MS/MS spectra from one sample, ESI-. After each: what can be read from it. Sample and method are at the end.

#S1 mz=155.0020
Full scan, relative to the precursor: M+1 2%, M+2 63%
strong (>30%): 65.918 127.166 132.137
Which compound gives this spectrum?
Tentative composition C3H7O5S-. This scan alone may not settle the call. Much of the strong signal is not assigned to this ion. Observed at 3.5 min. CE 77.

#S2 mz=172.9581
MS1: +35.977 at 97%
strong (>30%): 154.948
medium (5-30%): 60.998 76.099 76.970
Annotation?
Reads as inorganic or metal-containing ion. Observed at 3.5 min. CE 77.

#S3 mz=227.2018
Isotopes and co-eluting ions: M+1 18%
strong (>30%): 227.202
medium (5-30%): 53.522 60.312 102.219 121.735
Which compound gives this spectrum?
The ion is C14H27O2-. This scan alone may not settle the call. Observed at 3.5 min. CE 77.

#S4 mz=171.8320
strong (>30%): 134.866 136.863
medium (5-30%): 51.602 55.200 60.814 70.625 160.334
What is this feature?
Reads as inorganic or metal-containing ion. This scan alone may not settle the call. Observed at 3.5 min. CE 77.

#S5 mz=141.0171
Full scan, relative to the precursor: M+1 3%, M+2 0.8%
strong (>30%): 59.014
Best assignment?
Tentative composition C4H6NaO4-. Another ion of the same compound would help confirm this. Observed at 3.5 min. CE 77.
Assigned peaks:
  59.014 = C2H3O2-

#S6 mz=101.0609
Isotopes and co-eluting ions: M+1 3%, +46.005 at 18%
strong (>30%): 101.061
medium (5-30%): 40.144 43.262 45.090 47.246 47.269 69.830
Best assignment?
Tentative composition C5H9O2-. This scan alone may not settle the call. Observed at 3.5 min. CE 77.

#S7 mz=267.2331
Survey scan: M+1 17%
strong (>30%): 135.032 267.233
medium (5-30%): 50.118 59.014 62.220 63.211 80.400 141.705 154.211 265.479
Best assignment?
Tentative composition C17H31O2-. This scan alone may not settle the call. Observed at 3.5 min. CE 77.

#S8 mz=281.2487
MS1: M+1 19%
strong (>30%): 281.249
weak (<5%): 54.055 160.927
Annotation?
The ion is C18H33O2-. This scan alone may not settle the call. Observed at 3.5 min. CE 77.

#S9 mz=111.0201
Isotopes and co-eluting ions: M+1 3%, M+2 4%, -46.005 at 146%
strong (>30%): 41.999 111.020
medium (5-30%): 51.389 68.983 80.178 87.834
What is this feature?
The ion is C4H3N2O2-. This scan alone may not settle the call. Observed at 3.5 min. CE 77.
Assigned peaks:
  41.999 = CNO-
  111.020 = C4H3N2O2- precursor

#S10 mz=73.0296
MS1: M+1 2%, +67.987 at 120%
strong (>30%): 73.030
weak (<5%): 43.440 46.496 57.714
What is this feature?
The ion is C3H5O2-. This scan alone may not settle the call. Observed at 3.5 min. CE 77.

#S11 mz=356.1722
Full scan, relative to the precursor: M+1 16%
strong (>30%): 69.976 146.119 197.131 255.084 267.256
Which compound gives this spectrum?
Tentative composition C17H26NO7-. This scan alone may not settle the call. Much of the strong signal is not assigned to this ion. Observed at 3.5 min. CE 77.

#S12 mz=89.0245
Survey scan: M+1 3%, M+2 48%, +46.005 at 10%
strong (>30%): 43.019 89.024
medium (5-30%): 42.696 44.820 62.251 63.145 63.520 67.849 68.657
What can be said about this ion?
The ion is C3H5O3-. This scan alone may not settle the call. Much of the strong signal is not assigned to this ion. Observed at 3.5 min. CE 77.

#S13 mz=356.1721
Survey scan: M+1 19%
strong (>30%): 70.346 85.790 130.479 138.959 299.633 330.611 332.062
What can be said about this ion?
Tentative composition C17H26NO7-. This scan alone may not settle the call. Much of the strong signal is not assigned to this ion. Observed at 3.5 min. CE 77.

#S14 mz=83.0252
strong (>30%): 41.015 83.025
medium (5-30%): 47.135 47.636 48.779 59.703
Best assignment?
The ion is C3H3N2O-. This scan alone may not settle the call. Observed at 3.5 min. CE 77.

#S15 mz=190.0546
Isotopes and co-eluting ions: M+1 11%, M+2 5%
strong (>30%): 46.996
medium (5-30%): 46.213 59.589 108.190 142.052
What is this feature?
Tentative composition C7H12NO3S-. Observed at 3.5 min. CE 77.
Assigned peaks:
  46.996 = CH3S-

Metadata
Organism or sample type: Escherichia coli
Instrument: Thermo Orbitrap Exploris 240
Preparation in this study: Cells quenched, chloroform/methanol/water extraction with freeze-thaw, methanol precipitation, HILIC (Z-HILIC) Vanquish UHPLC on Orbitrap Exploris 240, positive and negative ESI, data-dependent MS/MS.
This injection: time: 0 h; material: bacterial cell pellet; dose: 4x MIC; strain: clinical isolate
Project: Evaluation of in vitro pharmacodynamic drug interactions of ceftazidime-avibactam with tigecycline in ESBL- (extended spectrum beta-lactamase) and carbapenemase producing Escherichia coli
